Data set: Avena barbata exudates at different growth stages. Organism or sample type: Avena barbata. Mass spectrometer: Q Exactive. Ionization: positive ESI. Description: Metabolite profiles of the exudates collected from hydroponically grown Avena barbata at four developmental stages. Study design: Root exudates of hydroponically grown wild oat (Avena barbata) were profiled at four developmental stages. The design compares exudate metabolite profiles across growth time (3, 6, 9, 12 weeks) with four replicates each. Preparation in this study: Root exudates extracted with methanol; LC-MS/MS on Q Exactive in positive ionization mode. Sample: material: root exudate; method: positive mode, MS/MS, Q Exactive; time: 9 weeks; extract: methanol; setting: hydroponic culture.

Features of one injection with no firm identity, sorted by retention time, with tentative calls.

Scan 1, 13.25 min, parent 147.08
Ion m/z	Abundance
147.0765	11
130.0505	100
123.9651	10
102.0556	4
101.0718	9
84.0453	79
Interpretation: No annotation.

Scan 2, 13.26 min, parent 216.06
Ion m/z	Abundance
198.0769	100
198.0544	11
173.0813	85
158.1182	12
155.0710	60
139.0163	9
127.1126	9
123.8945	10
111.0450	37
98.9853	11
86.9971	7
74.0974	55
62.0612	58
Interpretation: Unassigned.

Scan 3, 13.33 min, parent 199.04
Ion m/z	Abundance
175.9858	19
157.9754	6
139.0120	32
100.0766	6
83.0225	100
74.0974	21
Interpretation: No annotation.

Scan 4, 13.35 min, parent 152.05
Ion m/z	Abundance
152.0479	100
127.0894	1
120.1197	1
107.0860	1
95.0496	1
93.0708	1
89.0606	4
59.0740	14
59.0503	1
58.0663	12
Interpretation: Small ions: 89.0606 C4H9O2+.

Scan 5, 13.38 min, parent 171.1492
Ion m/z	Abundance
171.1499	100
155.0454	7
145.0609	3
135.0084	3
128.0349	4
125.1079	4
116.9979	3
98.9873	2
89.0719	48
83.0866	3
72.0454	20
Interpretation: Small ions: 125.1079 C7H13N2+, 89.0719 C3H9N2O+, 83.0866 C6H11+, 72.0454 C3H6NO+.

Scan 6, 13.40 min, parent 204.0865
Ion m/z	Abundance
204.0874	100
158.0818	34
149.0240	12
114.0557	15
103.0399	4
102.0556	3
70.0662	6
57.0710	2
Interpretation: Small ions: 158.0818 C7H12NO3+, 114.0557 C5H8NO2+, 103.0399 C4H7O3+, 102.0556 C4H8NO2+, 70.0662 C4H8N+.

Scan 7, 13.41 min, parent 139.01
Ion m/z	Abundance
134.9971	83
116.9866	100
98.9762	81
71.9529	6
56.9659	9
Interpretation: Likely inorganic or metal-containing ion. (p = 0.80)

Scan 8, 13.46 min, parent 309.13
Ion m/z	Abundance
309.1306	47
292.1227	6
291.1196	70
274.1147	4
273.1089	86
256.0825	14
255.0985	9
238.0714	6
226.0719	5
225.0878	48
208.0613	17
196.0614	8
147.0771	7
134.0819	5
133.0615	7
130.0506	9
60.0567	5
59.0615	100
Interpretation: Small ions: 147.0771 C5H11N2O3+, 130.0506 C5H8NO3+.

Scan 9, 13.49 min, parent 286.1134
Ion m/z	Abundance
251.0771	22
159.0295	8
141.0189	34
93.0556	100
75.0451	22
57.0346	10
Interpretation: Small ions: 93.0556 C3H9O3+, 75.0451 C3H7O2+.

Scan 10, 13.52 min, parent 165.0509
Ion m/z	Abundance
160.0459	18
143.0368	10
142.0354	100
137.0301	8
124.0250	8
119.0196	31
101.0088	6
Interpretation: Likely magnesium adduct ion: MgC6H9N2O2+. (p = 0.94)

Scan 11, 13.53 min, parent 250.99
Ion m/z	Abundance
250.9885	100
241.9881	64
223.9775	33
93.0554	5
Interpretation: Likely inorganic or metal-containing ion. (p = 0.80)

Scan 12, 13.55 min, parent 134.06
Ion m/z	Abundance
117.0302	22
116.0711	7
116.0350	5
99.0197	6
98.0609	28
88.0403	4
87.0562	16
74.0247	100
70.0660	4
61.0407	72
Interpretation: Small ions: 98.0609 C5H8NO+.

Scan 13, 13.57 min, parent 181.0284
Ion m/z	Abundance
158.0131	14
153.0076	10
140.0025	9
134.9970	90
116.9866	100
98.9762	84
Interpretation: Likely calcium adduct ion: CaC6H9N2O2+. (p = 0.89)

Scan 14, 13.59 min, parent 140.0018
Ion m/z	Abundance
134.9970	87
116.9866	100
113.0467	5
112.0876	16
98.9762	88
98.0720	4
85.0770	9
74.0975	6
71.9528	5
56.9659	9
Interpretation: Likely inorganic or metal-containing ion. (p = 0.80)

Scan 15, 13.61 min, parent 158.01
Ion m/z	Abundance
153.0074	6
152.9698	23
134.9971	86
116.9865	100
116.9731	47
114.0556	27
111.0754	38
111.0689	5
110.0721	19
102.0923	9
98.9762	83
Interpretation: Likely inorganic or metal-containing ion. (p = 0.80)

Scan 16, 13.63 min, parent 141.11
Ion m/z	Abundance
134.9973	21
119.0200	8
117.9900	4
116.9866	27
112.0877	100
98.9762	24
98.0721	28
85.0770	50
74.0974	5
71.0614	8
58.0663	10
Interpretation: No annotation.

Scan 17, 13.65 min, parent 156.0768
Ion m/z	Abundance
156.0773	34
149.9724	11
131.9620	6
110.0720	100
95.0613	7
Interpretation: Small ions: 95.0613 C5H7N2+.

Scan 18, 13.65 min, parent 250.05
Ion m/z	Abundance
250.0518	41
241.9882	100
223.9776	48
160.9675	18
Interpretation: Likely inorganic or metal-containing ion. (p = 0.80)

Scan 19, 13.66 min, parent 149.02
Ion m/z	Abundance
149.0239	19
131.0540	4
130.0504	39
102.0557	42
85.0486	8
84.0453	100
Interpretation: No annotation.
